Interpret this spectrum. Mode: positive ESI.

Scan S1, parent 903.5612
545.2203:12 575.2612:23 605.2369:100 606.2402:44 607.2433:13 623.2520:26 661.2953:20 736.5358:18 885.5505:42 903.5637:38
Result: Likely formula C55H74N4O7 ([M+H]+, ion C55H75N4O7+). A better scan would help confirm this. Retention 571 s.
Assigned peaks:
- 545.2203 C33H29N4O4+
- 575.2612 C32H37N3O7+•
- 605.2369 C35H33N4O6+
- 623.2520 C35H35N4O7+
- 885.5505 C55H73N4O6+ (loss of H2O)
- 903.5637 C55H75N4O7+ precursor

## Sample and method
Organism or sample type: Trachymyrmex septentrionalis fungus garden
Mass spectrometer: maXis
Material: fungus garden
Extract: dichloromethane/methanol
Method: C18 reversed phase, ESI, maXis Q-TOF
Data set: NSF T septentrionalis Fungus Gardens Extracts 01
